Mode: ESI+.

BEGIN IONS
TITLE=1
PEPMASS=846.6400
80.0006 37
81.0677 60
104.1031 37
137.1308 58 C10H17+
146.9766 46
177.1130 50
184.0723 999 C5H15NO4P+
185.0714 29
189.1611 37
239.0911 34
377.1703 36
504.3091 49
621.1741 38
640.5718 54 C39H79NO3P+
641.5760 47
642.5836 54
643.6028 40
666.5607 31
721.4597 32
780.5754 38
783.5706 36
785.4632 34
785.5281 49
785.5857 58
786.5459 35
787.5757 93
789.5754 166 C47H82O7P+ (C3H7N lost)
790.5951 32
791.6165 40
842.6357 33
843.6780 47
844.6009 37
844.6560 36
846.6527 193
END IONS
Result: Tentative composition C50H89NO7P+. A better scan would help confirm this. (p = 0.72). tR 10.7 min.

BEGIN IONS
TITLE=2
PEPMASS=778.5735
86.0935 43
129.0522 22
133.0963 26
146.9812 470
164.0101 23
164.9924 27
184.0720 999 C5H15NO4P+
185.0752 153
186.0765 38
187.1501 21
223.0596 26
355.0665 54
361.2719 69 C23H37O3+
361.3621 21
371.1001 34
387.2877 68 C25H39O3+
388.3024 27
389.3103 29
390.2968 22
465.2427 24
478.3228 25
525.3162 26
526.3213 21
575.5006 128
576.5059 93
577.5156 94 C37H69O4+
597.4864 419
598.4833 122
599.4972 168 C39H67O4+ (C6H14NO3P lost)
600.5082 37
639.5783 26
721.4805 502
722.4891 97
723.4921 300
724.4930 32
775.6509 40
END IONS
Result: Tentative composition C45H81NO7P+. tR 10.7 min.

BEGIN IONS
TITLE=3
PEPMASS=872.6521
115.0699 82
117.0920 72
146.9808 53
184.0724 999 C5H15NO4P+
245.9179 49
299.2050 64
339.1695 44
653.3877 42
655.5867 52
685.5825 50
811.5762 116 C49H82NO6P+•
813.5833 99
872.6451 47 precursor
END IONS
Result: A weak lead: PC O-44:8, C52H90NO7P, [M+H]+. A better scan would help confirm this. (p = 0.69). tR 10.7 min.

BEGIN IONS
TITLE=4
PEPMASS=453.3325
116.0515 50
117.9540 47
123.0427 59 C7H7O2+
187.0350 999 C9H8NaO3+
188.0366 120
189.0366 53
200.1987 43
205.0402 101
451.3585 41
END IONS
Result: Tentative composition C28H46NaO3+. (p = 0.58). tR 11.0 min.
Ranked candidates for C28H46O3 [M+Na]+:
- Cc1c(O)cc2c(c1C=O)OC(C)(CCCC(C)CCCC(C)CCCC(C)C)CC2: 11%
- Cc1cc(O)c(C=O)c2c1OC(C)(CCCC(C)CCCC(C)CCCC(C)C)CC2: 10%
- CC(=O)c1c(O)ccc2c1OC(C)(CCCC(C)CCCC(C)CCCC(C)C)CC2: 6%
- CC(=O)c1cc2c(cc1O)OC(C)(CCCC(C)CCCC(C)CCCC(C)C)CC2: 4%
- something else: 69%

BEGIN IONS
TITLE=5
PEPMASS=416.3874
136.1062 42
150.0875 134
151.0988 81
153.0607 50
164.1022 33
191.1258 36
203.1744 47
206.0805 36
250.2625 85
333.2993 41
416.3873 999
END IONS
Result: Tentative composition C28H50NO+. tR 11.0 min.

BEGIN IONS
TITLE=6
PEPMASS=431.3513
95.0853 114 C7H11+
121.0985 69
133.0992 80 C10H13+
135.0788 85 C9H11O+
137.0583 297 C8H9O2+
137.0941 176 C9H13O+
149.0588 69 C9H9O2+
149.0954 164 C10H13O+
150.0991 82
151.0746 477 C9H11O2+
159.1137 76
161.0604 93
161.0924 68
163.1104 186 C11H15O+
165.0544 262
165.0892 999 C10H13O2+
166.0927 204
167.0685 723 C9H11O3+
168.0747 104
175.0745 82 C11H11O2+
175.1093 118 C12H15O+
177.0899 311 C11H13O2+
177.1317 99
179.0699 94 C10H11O3+
179.1044 72 C11H15O2+
189.0875 187
191.1059 172 C12H15O2+
193.0838 173 C11H13O3+
203.1019 130
204.1122 65
205.1242 182
206.1262 79
207.1001 170 C12H15O3+
208.1037 64
219.1348 112 C14H19O2+
231.1383 67
END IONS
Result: Tentative composition C28H47O3+. A better scan would help confirm this. (p = 0.81). tR 11.0 min.

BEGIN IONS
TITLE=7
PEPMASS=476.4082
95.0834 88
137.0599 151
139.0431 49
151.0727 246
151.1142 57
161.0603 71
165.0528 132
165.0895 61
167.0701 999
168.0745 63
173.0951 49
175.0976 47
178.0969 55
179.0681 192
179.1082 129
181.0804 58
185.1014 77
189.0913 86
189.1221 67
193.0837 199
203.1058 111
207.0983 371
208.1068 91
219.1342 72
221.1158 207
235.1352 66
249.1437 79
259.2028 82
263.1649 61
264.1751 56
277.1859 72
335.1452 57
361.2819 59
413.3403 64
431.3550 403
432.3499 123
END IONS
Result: Tentative composition C30H54NO3+. A better scan would help confirm this. tR 11.0 min.

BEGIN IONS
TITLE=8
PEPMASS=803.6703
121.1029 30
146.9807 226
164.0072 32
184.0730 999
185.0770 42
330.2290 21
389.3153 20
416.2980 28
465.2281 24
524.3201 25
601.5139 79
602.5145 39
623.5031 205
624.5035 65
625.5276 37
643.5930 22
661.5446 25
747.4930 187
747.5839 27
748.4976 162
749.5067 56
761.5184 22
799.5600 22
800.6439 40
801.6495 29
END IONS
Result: A weak lead: PC O-38:1, C46H92NO7P, [M+H]+. The selected precursor is its M+1 isotope peak. (p = 0.56). tR 11.1 min.

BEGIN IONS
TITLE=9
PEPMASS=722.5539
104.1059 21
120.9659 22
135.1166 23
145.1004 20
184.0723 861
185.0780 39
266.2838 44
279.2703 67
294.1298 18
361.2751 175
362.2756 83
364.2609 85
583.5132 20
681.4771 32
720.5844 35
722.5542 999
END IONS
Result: Ranked ion formulas (unconfirmed): C42H76NO8+ (72% of fragment height). Top candidate: [M+H]+ of C42H75NO8. tR 11.1 min.

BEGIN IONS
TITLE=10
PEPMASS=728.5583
91.0504 34
95.0843 40
120.9620 30
122.1198 25
124.9935 41
131.0875 34
135.1072 33
146.9780 84
182.0181 26
184.0720 999 C5H15NO4P+
191.1782 54 C14H23+
237.0731 29
294.1297 72
307.2953 30
337.2683 120 C21H37O3+
338.2729 37
339.2878 578 C21H39O3+
340.2900 73
361.2711 195 C23H37O3+
362.2776 100 C19H41NO3P+
363.2907 28
364.2561 93 C18H39NO4P+
365.2634 34
367.3165 26
390.2766 73 C27H36NO+
392.2814 26
441.2393 26
523.4730 34
545.4509 35
587.5323 27
589.5540 62 C39H73O3+ (C2H6NO4P lost)
591.5366 25
669.4437 37
682.4967 28
724.5569 61
725.5658 71
END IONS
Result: Tentative composition C41H79NO7P+. tR 11.1 min.

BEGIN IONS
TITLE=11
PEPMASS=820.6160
124.9974 48
146.9857 30
164.9890 28
184.0730 999
185.0786 82
313.0893 25
332.1465 28
364.1829 26
477.3068 20
506.3441 23
756.5387 36
757.5059 24
759.5170 30
761.5444 82 C45H78O7P+ (C3H9N lost)
763.5582 51 C45H80O7P+ (C3H7N lost)
817.5883 23
818.6010 119
END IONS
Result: A weak lead: PC O-40:6, C48H86NO7P, [M+H]+. A better scan would help confirm this. (p = 0.67). tR 11.1 min.

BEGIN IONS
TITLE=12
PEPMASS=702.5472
109.0991 20
135.1222 24
184.0721 999 C5H15NO4P+
185.0754 44
252.2697 52
256.2618 23
264.2678 573 C18H34N+
265.2702 147
266.2794 30
282.2789 59
283.2835 35
339.2874 272 C21H39O3+
340.2899 83
364.2564 55 C18H39NO4P+
490.4982 21
502.4941 36
520.5120 70
521.5120 32
561.5308 27
682.5540 22
END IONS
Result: Tentative composition C39H77NO7P+. (p = 0.79). tR 11.1 min.

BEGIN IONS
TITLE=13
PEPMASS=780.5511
86.0936 31
146.9803 293 C2H5NaO4P+
184.0721 999
389.3042 29
575.5047 71
576.5123 36
577.5197 98
578.5214 22
597.4886 175
598.4875 53
599.5038 151 C34H73NaO4P+ (C8H7NO4 lost)
600.5044 44
721.4794 136
722.4807 60
723.4941 185
724.4968 69
725.5008 21
780.5543 261
END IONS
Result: Tentative composition C42H80NNaO8P+. (p = 0.62). tR 11.2 min.

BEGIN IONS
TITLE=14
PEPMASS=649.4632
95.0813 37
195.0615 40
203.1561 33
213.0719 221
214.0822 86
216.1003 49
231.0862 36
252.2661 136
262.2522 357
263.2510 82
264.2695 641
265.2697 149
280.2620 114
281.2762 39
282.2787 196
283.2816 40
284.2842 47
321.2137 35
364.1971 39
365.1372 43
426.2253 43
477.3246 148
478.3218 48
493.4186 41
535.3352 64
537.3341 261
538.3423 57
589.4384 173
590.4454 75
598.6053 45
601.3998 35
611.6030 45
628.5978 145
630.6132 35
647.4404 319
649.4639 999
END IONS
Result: Tentative composition C38H65O8+. A better scan would help confirm this. Much of the strong signal is not assigned to this ion. tR 11.2 min.

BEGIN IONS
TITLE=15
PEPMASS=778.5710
86.0962 91 C5H12N+
109.0986 33
111.1167 32
119.0824 39
146.9795 661
164.0063 54
164.9941 78 C4H6O5P+
184.0715 999 C5H15NO4P+
186.0796 29
294.3107 37
361.2706 188 C23H37O3+
362.2776 64 C19H41NO3P+
387.2892 81
389.3078 81
390.3102 43
416.3010 41
465.2322 59
500.3117 29
524.3016 41
575.4998 198 C37H67O4+
575.5417 66
576.5025 52
577.5130 127 C37H69O4+
578.5160 38
578.5521 36
597.4843 558
598.4861 240
599.4960 238 C39H67O4+ (C6H14NO3P lost)
635.5302 45
639.5643 35
721.4779 560
722.4822 122
723.4894 322
724.4951 33
775.5323 30
776.5524 38
END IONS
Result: Tentative composition C45H81NO7P+. A better scan would help confirm this. (p = 0.69). tR 11.2 min.

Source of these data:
Organism or sample type: Homo sapiens
Acquired on: maXis
This injection: method: Bruker maXis Impact II, C18 reversed-phase LC-MS/MS; material: sputum; clinical group: cystic fibrosis; extract: ethyl acetate and methanol
Data set: Longitudinal CF Sputum Samples
Accession: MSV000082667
